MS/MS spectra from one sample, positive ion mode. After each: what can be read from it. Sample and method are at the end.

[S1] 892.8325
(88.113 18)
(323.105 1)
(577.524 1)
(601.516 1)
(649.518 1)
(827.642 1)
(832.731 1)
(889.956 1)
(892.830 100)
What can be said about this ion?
Ion formula probably C56H110NO6+. Class: Glycerolipids. RT 10.4 min.

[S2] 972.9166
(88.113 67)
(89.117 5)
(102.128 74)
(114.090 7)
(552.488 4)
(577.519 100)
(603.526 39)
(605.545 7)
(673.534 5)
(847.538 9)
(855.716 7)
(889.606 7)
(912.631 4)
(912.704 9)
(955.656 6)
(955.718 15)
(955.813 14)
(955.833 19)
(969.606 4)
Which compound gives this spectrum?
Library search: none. Formula: undetermined. Fragments with one fitting formula: 102.128 C6H16N+, 88.113 C5H14N+. RT 10.6 min.

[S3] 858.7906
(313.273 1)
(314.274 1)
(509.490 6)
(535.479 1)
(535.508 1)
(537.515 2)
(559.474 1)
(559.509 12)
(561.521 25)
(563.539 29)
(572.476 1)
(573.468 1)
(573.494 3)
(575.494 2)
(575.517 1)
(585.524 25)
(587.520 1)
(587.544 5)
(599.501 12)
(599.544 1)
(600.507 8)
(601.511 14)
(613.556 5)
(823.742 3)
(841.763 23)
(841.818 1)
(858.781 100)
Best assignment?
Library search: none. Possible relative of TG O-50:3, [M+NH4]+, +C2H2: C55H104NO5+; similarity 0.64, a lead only. Formula: undetermined. Precursor loses NH3 to 841.763. RT 10.6 min.

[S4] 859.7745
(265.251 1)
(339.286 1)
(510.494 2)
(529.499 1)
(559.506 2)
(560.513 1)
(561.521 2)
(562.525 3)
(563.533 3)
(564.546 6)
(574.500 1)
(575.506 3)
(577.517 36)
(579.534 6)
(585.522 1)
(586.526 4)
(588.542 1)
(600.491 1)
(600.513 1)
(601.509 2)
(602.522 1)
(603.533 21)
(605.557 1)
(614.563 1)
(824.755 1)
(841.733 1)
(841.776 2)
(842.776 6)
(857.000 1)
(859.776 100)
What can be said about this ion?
C55H103O6+; most likely C55H102O6 as [M+H]+. No structure assigned. Class: Glycerolipids. This scan alone may not settle the call. RT 10.6 min.
Peak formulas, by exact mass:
859.776 = precursor
603.533 = C39H71O4+
579.534 = C37H71O4+
577.517 = C37H69O4+
561.521 = C37H69O3+
559.506 = C37H67O3+

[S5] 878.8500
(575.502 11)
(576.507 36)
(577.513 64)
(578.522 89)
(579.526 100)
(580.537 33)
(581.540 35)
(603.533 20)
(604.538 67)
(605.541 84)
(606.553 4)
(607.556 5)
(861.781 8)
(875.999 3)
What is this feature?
Ion formula probably C56H112NO5+. This scan alone may not settle the call. RT 10.7 min.

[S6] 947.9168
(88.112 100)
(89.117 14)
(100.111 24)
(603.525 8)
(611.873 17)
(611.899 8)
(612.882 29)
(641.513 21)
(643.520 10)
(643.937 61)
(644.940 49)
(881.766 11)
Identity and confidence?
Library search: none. Formula: undetermined. Fragments with one fitting formula: 100.111 C6H14N+, 88.112 C5H14N+. RT 10.7 min.

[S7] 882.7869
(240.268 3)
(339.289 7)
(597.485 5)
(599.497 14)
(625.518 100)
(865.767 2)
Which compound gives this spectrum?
C57H104NO5+; most likely C57H100O5 as [M+NH4]+. No structure assigned. Class: Glycerolipids. RT 10.7 min.
Peak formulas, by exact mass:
625.518 = C41H69O4+
597.485 = C39H65O4+
339.289 = C21H39O3+

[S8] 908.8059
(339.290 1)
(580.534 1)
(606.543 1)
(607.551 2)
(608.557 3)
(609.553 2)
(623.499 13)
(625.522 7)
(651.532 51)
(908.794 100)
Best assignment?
Ion formula probably C59H106NO5+. This ion alone may not settle the call. RT 10.8 min.
Peak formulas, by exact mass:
651.532 = C43H71O4+
623.499 = C41H67O4+
608.557 = C38H74NO4+

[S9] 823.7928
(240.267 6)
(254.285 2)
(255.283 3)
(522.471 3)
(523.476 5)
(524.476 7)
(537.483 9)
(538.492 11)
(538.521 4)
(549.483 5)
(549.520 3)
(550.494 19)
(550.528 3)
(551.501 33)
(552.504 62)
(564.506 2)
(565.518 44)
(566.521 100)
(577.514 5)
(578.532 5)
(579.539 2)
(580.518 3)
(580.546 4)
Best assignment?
Ion formula probably C52H104NO5+. What was isolated is the M+1 isotope of that ion. RT 10.9 min.

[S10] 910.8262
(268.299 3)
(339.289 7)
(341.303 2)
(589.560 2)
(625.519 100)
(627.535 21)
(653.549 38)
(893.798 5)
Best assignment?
Ion formula probably C59H108NO5+. RT 10.9 min.
Peak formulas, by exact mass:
893.798 = C59H105O5+ (NH3 lost)
653.549 = C43H73O4+
627.535 = C41H71O4+
625.519 = C41H69O4+
339.289 = C21H39O3+

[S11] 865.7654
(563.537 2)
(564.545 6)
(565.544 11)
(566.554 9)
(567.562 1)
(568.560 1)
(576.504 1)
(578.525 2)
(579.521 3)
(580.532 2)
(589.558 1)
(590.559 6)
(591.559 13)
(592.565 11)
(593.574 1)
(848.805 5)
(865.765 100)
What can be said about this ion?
Ion formula probably C55H102NaO5+. This ion alone may not settle the call. RT 11.0 min.

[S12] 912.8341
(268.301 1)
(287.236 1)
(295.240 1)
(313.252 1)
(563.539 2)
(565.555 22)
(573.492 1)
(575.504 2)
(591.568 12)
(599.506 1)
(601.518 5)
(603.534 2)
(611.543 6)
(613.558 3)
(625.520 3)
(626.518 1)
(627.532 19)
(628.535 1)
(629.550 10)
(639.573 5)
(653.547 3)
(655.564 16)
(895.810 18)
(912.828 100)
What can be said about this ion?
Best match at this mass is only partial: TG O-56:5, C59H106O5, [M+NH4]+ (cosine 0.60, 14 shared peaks). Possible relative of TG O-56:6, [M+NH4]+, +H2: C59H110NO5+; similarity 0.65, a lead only. Formula: undetermined. RT 11.0 min.

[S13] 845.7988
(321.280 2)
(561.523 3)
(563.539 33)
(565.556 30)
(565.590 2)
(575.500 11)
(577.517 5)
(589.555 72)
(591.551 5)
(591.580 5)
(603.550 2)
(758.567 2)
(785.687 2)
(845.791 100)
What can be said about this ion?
Ion formula probably C55H105O5+. RT 11.0 min.
Peak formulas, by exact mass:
845.791 = precursor
589.555 = C39H73O3+
577.517 = C37H69O4+
575.500 = C37H67O4+
565.556 = C37H73O3+
563.539 = C37H71O3+
561.523 = C37H69O3+

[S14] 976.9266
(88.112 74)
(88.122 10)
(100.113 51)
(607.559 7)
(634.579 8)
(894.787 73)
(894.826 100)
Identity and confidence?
Ion formula probably C62H122NO6+. RT 11.1 min.

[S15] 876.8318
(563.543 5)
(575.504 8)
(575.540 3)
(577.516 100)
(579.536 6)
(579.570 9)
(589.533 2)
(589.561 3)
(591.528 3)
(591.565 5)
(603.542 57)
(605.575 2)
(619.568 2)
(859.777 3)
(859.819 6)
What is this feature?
C56H110NO5+; most likely C56H106O5 as [M+NH4]+. No structure assigned. Class: Glycerolipids. RT 11.1 min.
Peak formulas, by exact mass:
579.570 = C38H75O3+
579.536 = C37H71O4+
577.516 = C37H69O4+

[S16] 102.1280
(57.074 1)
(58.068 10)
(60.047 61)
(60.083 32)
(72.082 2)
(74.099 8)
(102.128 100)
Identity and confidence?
Ion formula probably C6H16N+. Some main peaks are unassigned, so the spectrum may be mixed. RT 11.2 min.

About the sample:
Source given for the study: Homo sapiens
Title: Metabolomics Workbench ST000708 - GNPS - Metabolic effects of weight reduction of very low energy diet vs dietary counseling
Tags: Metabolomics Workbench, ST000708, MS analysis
